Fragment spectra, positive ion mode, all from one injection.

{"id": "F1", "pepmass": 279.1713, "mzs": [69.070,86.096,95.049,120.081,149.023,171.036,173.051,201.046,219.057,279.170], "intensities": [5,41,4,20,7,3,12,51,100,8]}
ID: Best ion formula, uncertain: C15H23N2O3+. tR 3.8 min.

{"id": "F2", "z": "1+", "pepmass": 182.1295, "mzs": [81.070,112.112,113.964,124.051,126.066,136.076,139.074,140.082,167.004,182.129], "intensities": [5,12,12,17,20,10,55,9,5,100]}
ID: C9H16N3O+; most likely C9H15N3O as [M+H]+. No structure assigned. tR 3.8 min.
Fragment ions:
81.070 C6H9+
112.112 C7H14N+
124.051 C5H6N3O+
126.066 C5H8N3O+
136.076 C8H10NO+
139.074 C6H9N3O+•
140.082 C6H10N3O+
182.129 C9H16N3O+ (precursor)

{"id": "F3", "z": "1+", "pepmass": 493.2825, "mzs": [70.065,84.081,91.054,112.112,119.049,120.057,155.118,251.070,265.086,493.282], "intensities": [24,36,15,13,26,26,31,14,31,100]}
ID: C28H37N4O4+; most likely C28H36N4O4 as [M+H]+. No structure assigned. tR 3.9 min.
Fragment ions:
70.065 C4H8N+
84.081 C5H10N+
91.054 C7H7+
112.112 C7H14N+
119.049 C8H7O+
120.057 C8H8O+•
155.118 C8H15N2O+
251.070 C16H11O3+
265.086 C17H13O3+
493.282 C28H37N4O4+ (precursor)
Ranked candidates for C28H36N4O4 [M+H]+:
0.24 O=C1C2c3cc(ccc3OC2c2ccc(O)cc2)C2CC(O)=NCCCN1CCCCNCCCN2
0.20 O=C1CC2NCCCNCCCCN(CCCN1)C(=O)C=Cc1ccc(O)c(c1)Oc1ccc2cc1
0.06 O=C1CC2NCCCNCCCCN(CCCN1)C(=O)C1c3c(cccc32)OC1c1ccc(O)cc1
0.03 O=C1CC2NCCCCNCCCN(CCCN1)C(=O)C1c3cc2ccc3OC1c1ccc(O)cc1
0.47 something else

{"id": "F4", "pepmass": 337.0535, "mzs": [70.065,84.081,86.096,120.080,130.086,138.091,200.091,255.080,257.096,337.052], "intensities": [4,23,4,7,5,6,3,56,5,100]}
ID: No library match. No formula scored well. Fragments with one fitting formula: 130.086 C6H12NO2+, 120.080 C8H10N+, 86.096 C5H12N+, 84.081 C5H10N+, 70.065 C4H8N+. tR 3.9 min.

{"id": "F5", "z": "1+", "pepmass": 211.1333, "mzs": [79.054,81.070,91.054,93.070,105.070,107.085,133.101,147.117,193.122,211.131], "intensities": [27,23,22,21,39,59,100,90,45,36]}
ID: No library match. No formula scored well. Losses from the precursor: H2O to 193.122, CH2O2 + H2O to 147.117. Fragments with one fitting formula: 147.117 C11H15+, 133.101 C10H13+, 107.085 C8H11+, 105.070 C8H9+, 93.070 C7H9+, 91.054 C7H7+, 81.070 C6H9+, 79.054 C6H7+. tR 3.9 min.

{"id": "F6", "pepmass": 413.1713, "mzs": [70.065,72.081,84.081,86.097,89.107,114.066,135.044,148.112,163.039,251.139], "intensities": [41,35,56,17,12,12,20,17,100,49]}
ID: [M+H]+ of C22H24N2O6; best candidate, uncertain: Dicaffeoylputrescine, O=C(C=Cc1ccc(O)c(O)c1)NCCCCNC(=O)C=Cc1ccc(O)c(O)c1. Likely class: Cinnamic acids and derivatives. tR 3.9 min.
Fragment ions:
70.065 C4H8N+
72.081 C4H10N+
84.081 C5H10N+
86.097 C5H12N+
89.107 C4H13N2+
135.044 C8H7O2+
148.112 C10H14N+
163.039 C9H7O3+
251.139 C13H19N2O3+
Ranked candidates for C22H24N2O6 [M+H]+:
0.58 Dicaffeoylputrescine, O=C(C=Cc1ccc(O)c(O)c1)NCCCCNC(=O)C=Cc1ccc(O)c(O)c1
0.05 NCCCCN(C(=O)C=Cc1ccc(O)c(O)c1)C(=O)C=Cc1ccc(O)c(O)c1
0.37 something else

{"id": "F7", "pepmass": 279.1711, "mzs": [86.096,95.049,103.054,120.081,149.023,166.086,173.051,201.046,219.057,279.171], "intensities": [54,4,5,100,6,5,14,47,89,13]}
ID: Best ion formula, uncertain: C15H23N2O3+. tR 3.9 min.
Fragment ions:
86.096 C5H12N+
95.049 C6H7O+
103.054 C8H7+
120.081 C8H10N+
149.023 C8H5O3+
166.086 C9H12NO2+
279.171 C15H23N2O3+ (precursor)

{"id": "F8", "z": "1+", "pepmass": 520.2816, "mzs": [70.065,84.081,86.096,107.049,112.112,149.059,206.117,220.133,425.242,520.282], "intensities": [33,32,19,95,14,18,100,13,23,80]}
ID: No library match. Ranked ion formulas (unconfirmed): C30H38N3O5+ (100% of fragment height). Fragments with one fitting formula: 112.112 C7H14N+, 86.096 C5H12N+, 84.081 C5H10N+, 70.065 C4H8N+. tR 4.0 min.

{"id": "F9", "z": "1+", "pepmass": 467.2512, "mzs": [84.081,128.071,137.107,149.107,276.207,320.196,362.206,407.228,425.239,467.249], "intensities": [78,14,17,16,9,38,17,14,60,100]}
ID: Best ion formula, uncertain: C22H35N4O7+. This scan alone may not settle the call. tR 4.1 min.
Fragment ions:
84.081 C5H10N+
128.071 C6H10NO2+
137.107 C8H13N2+
149.107 C9H13N2+
276.207 C16H26N3O+
320.196 C17H26N3O3+
362.206 C19H28N3O4+
407.228 C20H31N4O5+
425.239 C20H33N4O6+
467.249 C22H35N4O7+ (precursor)

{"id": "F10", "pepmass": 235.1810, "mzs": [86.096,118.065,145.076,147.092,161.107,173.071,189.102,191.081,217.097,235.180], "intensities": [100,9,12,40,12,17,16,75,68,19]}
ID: C14H23N2O+; most likely C14H22N2O as [M+H]+. No structure assigned. tR 4.1 min.

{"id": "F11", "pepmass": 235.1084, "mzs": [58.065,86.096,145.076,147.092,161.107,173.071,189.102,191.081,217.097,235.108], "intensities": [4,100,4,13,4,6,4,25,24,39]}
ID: Best ion formula, uncertain: C12H15N2O3+. This spectrum alone may not be enough to confirm it. tR 4.1 min.

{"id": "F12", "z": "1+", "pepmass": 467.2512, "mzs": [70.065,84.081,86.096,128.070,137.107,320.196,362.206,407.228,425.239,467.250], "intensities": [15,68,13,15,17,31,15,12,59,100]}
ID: Best ion formula, uncertain: C22H35N4O7+. This scan alone may not settle the call. tR 4.1 min.
Fragment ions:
70.065 C4H8N+
84.081 C5H10N+
86.096 C5H12N+
128.070 C6H10NO2+
137.107 C8H13N2+
320.196 C17H26N3O3+
362.206 C19H28N3O4+
407.228 C20H31N4O5+
425.239 C20H33N4O6+
467.250 C22H35N4O7+ (precursor)

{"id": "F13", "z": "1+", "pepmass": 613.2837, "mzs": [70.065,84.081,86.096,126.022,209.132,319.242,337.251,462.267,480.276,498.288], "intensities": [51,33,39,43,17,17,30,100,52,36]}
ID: Tentatively 3-Sulfocholyltaurine, CC(CCC(=O)NCCS(=O)(=O)O)C1CCC2C3C(O)CC4CC(OS(=O)(=O)O)CCC4(C)C3CC(O)C12C or a related isomer (C26H45NO10S2, [M+NH4]+). Likely class: Steroids and steroid derivatives. tR 4.2 min.
Fragment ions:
70.065 C4H8N+
84.081 C5H10N+
86.096 C5H12N+
126.022 C2H8NO3S+
Ranked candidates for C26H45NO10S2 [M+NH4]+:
0.16 3-Sulfocholyltaurine, CC(CCC(=O)NCCS(=O)(=O)O)C1CCC2C3C(O)CC4CC(OS(=O)(=O)O)CCC4(C)C3CC(O)C12C
0.08 CC(CCC(=O)NCCS(=O)(=O)O)C1CCC2C3C(OS(=O)(=O)O)CC4CC(O)CCC4(C)C3CC(O)C12C
0.05 CC(CCC(=O)NCCS(=O)(=O)O)C1CCC2C3C(OS(=O)(=O)O)C(O)C4CC(O)CCC4(C)C3CCC12C
0.71 something else

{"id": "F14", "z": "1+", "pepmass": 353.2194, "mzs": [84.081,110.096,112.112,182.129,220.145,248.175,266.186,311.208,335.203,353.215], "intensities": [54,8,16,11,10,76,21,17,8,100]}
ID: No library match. Ranked ion formulas (unconfirmed): C17H29N4O4+ (93% of fragment height). Losses from the precursor: C2H2O to 311.208. Fragments with one fitting formula: 112.112 C7H14N+, 110.096 C7H12N+, 84.081 C5H10N+. tR 4.2 min.

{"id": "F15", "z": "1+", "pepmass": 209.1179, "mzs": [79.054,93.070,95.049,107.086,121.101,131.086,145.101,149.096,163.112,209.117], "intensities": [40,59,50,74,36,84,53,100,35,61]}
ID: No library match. No formula scored well. Losses from the precursor: CH2O2 to 163.112, C2H4O2 to 149.096, CH2O2 + H2O to 145.101. Fragments with one fitting formula: 145.101 C11H13+, 131.086 C10H11+, 121.101 C9H13+, 107.086 C8H11+, 95.049 C6H7O+, 93.070 C7H9+, 79.054 C6H7+. tR 4.2 min.

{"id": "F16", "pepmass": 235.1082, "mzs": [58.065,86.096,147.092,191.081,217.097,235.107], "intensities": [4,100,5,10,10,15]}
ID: Best ion formula, uncertain: C12H15N2O3+. This spectrum alone may not be enough to confirm it. tR 4.2 min.

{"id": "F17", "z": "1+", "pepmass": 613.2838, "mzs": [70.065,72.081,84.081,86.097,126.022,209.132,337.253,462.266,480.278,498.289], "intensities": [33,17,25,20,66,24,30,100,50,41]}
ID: Tentatively 3-Sulfocholyltaurine, CC(CCC(=O)NCCS(=O)(=O)O)C1CCC2C3C(O)CC4CC(OS(=O)(=O)O)CCC4(C)C3CC(O)C12C or a related isomer (C26H45NO10S2, [M+NH4]+). Likely class: Steroids and steroid derivatives. tR 4.2 min.
Fragment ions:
70.065 C4H8N+
72.081 C4H10N+
84.081 C5H10N+
86.097 C5H12N+
126.022 C2H8NO3S+
480.278 C22H42NO10+
Ranked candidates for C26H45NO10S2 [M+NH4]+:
0.26 3-Sulfocholyltaurine, CC(CCC(=O)NCCS(=O)(=O)O)C1CCC2C3C(O)CC4CC(OS(=O)(=O)O)CCC4(C)C3CC(O)C12C
0.16 CC(CCC(=O)NCCS(=O)(=O)O)C1CCC2C3C(OS(=O)(=O)O)CC4CC(O)CCC4(C)C3CC(O)C12C
0.58 something else

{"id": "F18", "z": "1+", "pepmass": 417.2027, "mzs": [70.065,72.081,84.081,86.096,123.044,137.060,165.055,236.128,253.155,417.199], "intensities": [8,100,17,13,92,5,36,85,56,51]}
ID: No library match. Ranked ion formulas (unconfirmed): C22H29N2O6+ (98% of fragment height). Top candidate: [M+H]+ of C22H28N2O6. Under C22H29N2O6+: fragment formulas: 253.155 C13H21N2O3+, 236.128 C13H18NO3+, 165.055 C9H9O3+, 137.060 C8H9O2+, 123.044 C7H7O2+, 86.096 C5H12N+, 84.081 C5H10N+, 72.081 C4H10N+, 70.065 C4H8N+. tR 4.3 min.

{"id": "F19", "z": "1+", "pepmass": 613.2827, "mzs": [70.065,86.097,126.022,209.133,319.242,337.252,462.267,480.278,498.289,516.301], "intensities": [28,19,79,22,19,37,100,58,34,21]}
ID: Tentatively 3-Sulfocholyltaurine, CC(CCC(=O)NCCS(=O)(=O)O)C1CCC2C3C(O)CC4CC(OS(=O)(=O)O)CCC4(C)C3CC(O)C12C or a related isomer (C26H45NO10S2, [M+NH4]+). Likely class: Steroids and steroid derivatives. tR 4.3 min.
Fragment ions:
70.065 C4H8N+
86.097 C5H12N+
126.022 C2H8NO3S+
480.278 C22H42NO10+
516.301 C26H46NO7S+
Ranked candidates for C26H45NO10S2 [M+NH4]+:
0.26 3-Sulfocholyltaurine, CC(CCC(=O)NCCS(=O)(=O)O)C1CCC2C3C(O)CC4CC(OS(=O)(=O)O)CCC4(C)C3CC(O)C12C
0.16 CC(CCC(=O)NCCS(=O)(=O)O)C1CCC2C3C(OS(=O)(=O)O)CC4CC(O)CCC4(C)C3CC(O)C12C
0.58 something else

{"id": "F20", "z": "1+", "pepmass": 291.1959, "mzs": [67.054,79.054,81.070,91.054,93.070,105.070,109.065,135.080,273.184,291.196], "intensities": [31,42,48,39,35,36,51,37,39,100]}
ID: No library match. No formula scored well. Losses from the precursor: H2O to 273.184. Fragments with one fitting formula: 105.070 C8H9+, 93.070 C7H9+, 91.054 C7H7+, 81.070 C6H9+, 79.054 C6H7+, 67.054 C5H7+. tR 4.3 min.

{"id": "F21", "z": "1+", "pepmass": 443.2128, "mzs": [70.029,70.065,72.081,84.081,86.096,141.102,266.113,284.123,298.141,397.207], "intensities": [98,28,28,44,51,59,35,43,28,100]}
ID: C19H31N4O8+; most likely C19H30N4O8 as [M+H]+. No structure assigned. tR 4.3 min.
Fragment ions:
70.029 C3H4NO+
70.065 C4H8N+
72.081 C4H10N+
84.081 C5H10N+
86.096 C5H12N+
141.102 C7H13N2O+
266.113 C12H16N3O4+
284.123 C12H18N3O5+
298.141 C13H20N3O5+
397.207 C18H29N4O6+

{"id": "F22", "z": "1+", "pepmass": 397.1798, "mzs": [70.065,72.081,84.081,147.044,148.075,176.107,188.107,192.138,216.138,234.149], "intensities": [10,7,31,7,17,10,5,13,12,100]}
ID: Best ion formula, uncertain: C19H29N2O5S+. tR 4.3 min.
Fragment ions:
70.065 C4H8N+
72.081 C4H10N+
84.081 C5H10N+
147.044 C9H7O2+
148.075 C9H10NO+
176.107 C11H14NO+
188.107 C12H14NO+
192.138 C12H18NO+
216.138 C14H18NO+
234.149 C14H20NO2+

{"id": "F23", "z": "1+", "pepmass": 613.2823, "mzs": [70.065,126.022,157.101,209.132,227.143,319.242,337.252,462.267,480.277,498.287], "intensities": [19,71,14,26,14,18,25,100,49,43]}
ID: Tentatively 3-Sulfocholyltaurine, CC(CCC(=O)NCCS(=O)(=O)O)C1CCC2C3C(O)CC4CC(OS(=O)(=O)O)CCC4(C)C3CC(O)C12C or a related isomer (C26H45NO10S2, [M+NH4]+). Likely class: Steroids and steroid derivatives. tR 4.4 min.
Fragment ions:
70.065 C4H8N+
126.022 C2H8NO3S+
157.101 C12H13+
227.143 C16H19O+
Ranked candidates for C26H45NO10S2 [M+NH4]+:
0.26 3-Sulfocholyltaurine, CC(CCC(=O)NCCS(=O)(=O)O)C1CCC2C3C(O)CC4CC(OS(=O)(=O)O)CCC4(C)C3CC(O)C12C
0.16 CC(CCC(=O)NCCS(=O)(=O)O)C1CCC2C3C(OS(=O)(=O)O)CC4CC(O)CCC4(C)C3CC(O)C12C
0.58 something else

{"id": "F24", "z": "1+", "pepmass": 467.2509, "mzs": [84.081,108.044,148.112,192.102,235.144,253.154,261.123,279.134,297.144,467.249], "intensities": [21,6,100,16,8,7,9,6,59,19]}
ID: Best ion formula, uncertain: C22H35N4O7+. Likely class: Carboxylic acids and derivatives. tR 4.4 min.
Fragment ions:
84.081 C5H10N+
108.044 C6H6NO+
148.112 C10H14N+
192.102 C11H14NO2+
235.144 C13H19N2O2+
253.154 C13H21N2O3+
261.123 C14H17N2O3+
279.134 C14H19N2O4+
297.144 C14H21N2O5+
467.249 C22H35N4O7+ (precursor)

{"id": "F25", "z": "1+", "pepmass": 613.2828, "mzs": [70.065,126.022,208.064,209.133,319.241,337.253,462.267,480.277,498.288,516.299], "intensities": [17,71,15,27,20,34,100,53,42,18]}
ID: Tentatively 3-Sulfocholyltaurine, CC(CCC(=O)NCCS(=O)(=O)O)C1CCC2C3C(O)CC4CC(OS(=O)(=O)O)CCC4(C)C3CC(O)C12C or a related isomer (C26H45NO10S2, [M+NH4]+). Likely class: Steroids and steroid derivatives. tR 4.4 min.
Fragment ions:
70.065 C4H8N+
126.022 C2H8NO3S+
208.064 C7H14NO4S+
516.299 C26H46NO7S+
Ranked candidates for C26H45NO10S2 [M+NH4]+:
0.26 3-Sulfocholyltaurine, CC(CCC(=O)NCCS(=O)(=O)O)C1CCC2C3C(O)CC4CC(OS(=O)(=O)O)CCC4(C)C3CC(O)C12C
0.16 CC(CCC(=O)NCCS(=O)(=O)O)C1CCC2C3C(OS(=O)(=O)O)CC4CC(O)CCC4(C)C3CC(O)C12C
0.58 something else

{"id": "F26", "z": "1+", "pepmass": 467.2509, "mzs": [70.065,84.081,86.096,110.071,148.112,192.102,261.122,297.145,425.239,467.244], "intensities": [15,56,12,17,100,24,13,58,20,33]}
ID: Best ion formula, uncertain: C22H35N4O7+. Likely class: Carboxylic acids and derivatives. tR 4.4 min.
Fragment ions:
70.065 C4H8N+
84.081 C5H10N+
86.096 C5H12N+
110.071 C5H8N3+
148.112 C10H14N+
192.102 C11H14NO2+
261.122 C14H17N2O3+
297.145 C14H21N2O5+
425.239 C20H33N4O6+
467.244 C22H35N4O7+ (precursor)

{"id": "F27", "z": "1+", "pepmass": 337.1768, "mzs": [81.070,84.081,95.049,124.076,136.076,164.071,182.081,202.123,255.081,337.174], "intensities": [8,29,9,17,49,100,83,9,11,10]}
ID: Best ion formula, uncertain: C17H25N2O5+. This ion alone may not settle the call. tR 4.4 min.
Fragment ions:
81.070 C6H9+
84.081 C5H10N+
95.049 C6H7O+
124.076 C7H10NO+
136.076 C8H10NO+
164.071 C9H10NO2+
182.081 C9H12NO3+
202.123 C13H16NO+
337.174 C17H25N2O5+ (precursor)

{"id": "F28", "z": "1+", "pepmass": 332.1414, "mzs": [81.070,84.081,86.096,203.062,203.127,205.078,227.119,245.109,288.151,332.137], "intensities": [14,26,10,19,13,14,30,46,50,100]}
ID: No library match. Ranked ion formulas (unconfirmed): C19H23ClNO2+ (84% of fragment height). Losses from the precursor: CO2 to 288.151. Fragments with one fitting formula: 86.096 C5H12N+, 84.081 C5H10N+, 81.070 C6H9+. tR 4.5 min.

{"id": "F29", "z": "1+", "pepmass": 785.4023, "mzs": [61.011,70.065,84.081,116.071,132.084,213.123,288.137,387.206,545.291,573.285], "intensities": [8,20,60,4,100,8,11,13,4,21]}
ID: C38H57N8O8S+; most likely C38H56N8O8S as [M+H]+. No structure assigned. tR 4.5 min.
Fragment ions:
61.011 C2H5S+
70.065 C4H8N+
84.081 C5H10N+
116.071 C5H10NO2+
132.084 C6H14NS+
Ranked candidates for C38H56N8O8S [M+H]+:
0.10 CSCCC(C(=O)NC(CCC(N)=O)C(=O)NC(C(=O)NC(Cc1c[nH]c2ccccc12)C(=O)N1CCCC1C(=O)N1CCCC1C(=O)O)C(C)C)N(C)C (in silico)
0.90 something else

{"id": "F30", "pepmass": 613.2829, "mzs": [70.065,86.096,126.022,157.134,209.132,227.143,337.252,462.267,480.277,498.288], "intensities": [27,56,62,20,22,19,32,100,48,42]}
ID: Tentatively 3-Sulfocholyltaurine, CC(CCC(=O)NCCS(=O)(=O)O)C1CCC2C3C(O)CC4CC(OS(=O)(=O)O)CCC4(C)C3CC(O)C12C or a related isomer (C26H45NO10S2, [M+NH4]+). Likely class: Steroids and steroid derivatives. tR 4.5 min.
Fragment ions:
70.065 C4H8N+
86.096 C5H12N+
126.022 C2H8NO3S+
157.134 C8H17N2O+
227.143 C16H19O+
480.277 C22H42NO10+
Ranked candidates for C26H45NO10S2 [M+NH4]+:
0.26 3-Sulfocholyltaurine, CC(CCC(=O)NCCS(=O)(=O)O)C1CCC2C3C(O)CC4CC(OS(=O)(=O)O)CCC4(C)C3CC(O)C12C
0.16 CC(CCC(=O)NCCS(=O)(=O)O)C1CCC2C3C(OS(=O)(=O)O)CC4CC(O)CCC4(C)C3CC(O)C12C
0.58 something else

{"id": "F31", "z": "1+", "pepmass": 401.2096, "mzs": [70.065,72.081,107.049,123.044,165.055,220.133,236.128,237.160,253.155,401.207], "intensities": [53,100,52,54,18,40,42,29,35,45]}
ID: Best ion formula, uncertain: C22H29N2O5+. This scan alone may not settle the call. tR 4.5 min.
Fragment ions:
70.065 C4H8N+
72.081 C4H10N+
107.049 C7H7O+
123.044 C7H7O2+
165.055 C9H9O3+
220.133 C13H18NO2+
236.128 C13H18NO3+
237.160 C13H21N2O2+
253.155 C13H21N2O3+
401.207 C22H29N2O5+ (precursor)

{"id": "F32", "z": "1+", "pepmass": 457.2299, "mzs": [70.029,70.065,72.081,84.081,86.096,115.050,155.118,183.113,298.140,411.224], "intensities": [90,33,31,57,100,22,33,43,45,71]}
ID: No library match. Ranked ion formulas (unconfirmed): C20H33N4O8+ (100% of fragment height). Top candidate: [M+H]+ of C20H32N4O8. Under C20H33N4O8+: main product ions: 411.224 C19H31N4O6+, 298.140 C13H20N3O5+, 183.113 C9H15N2O2+, 155.118 C8H15N2O+, 115.050 C4H7N2O2+, 86.096 C5H12N+, 84.081 C5H10N+, 72.081 C4H10N+, 70.065 C4H8N+, 70.029 C3H4NO+. Losses from the precursor: CH2O2 to 411.224. tR 4.5 min.

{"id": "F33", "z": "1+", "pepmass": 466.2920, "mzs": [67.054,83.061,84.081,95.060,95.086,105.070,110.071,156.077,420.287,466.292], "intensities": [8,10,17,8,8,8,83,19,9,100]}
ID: Best ion formula, uncertain: C24H40N3O6+. tR 4.5 min.
Fragment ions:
67.054 C5H7+
83.061 C4H7N2+
84.081 C5H10N+
95.060 C5H7N2+
95.086 C7H11+
105.070 C8H9+
110.071 C5H8N3+
156.077 C6H10N3O2+
420.287 C23H38N3O4+
466.292 C24H40N3O6+ (precursor)

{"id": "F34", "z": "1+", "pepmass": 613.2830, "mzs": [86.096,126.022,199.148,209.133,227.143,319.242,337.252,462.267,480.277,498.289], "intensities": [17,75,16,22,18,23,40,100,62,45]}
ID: Tentatively 3-Sulfocholyltaurine, CC(CCC(=O)NCCS(=O)(=O)O)C1CCC2C3C(O)CC4CC(OS(=O)(=O)O)CCC4(C)C3CC(O)C12C or a related isomer (C26H45NO10S2, [M+NH4]+). Likely class: Steroids and steroid derivatives. tR 4.5 min.
Fragment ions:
86.096 C5H12N+
126.022 C2H8NO3S+
199.148 C15H19+
227.143 C16H19O+
Ranked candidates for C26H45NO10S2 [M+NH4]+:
0.26 3-Sulfocholyltaurine, CC(CCC(=O)NCCS(=O)(=O)O)C1CCC2C3C(O)CC4CC(OS(=O)(=O)O)CCC4(C)C3CC(O)C12C
0.16 CC(CCC(=O)NCCS(=O)(=O)O)C1CCC2C3C(OS(=O)(=O)O)CC4CC(O)CCC4(C)C3CC(O)C12C
0.58 something else

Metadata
Organism or sample type: Mus musculus
Instrument: Q Exactive
Study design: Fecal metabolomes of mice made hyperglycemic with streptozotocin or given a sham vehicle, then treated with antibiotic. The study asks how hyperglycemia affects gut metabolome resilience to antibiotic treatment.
Method: Q Exactive
Material: feces
Strain: C57BL/6J
Project: Hyperglycemic Gut Antibiotic Resilience
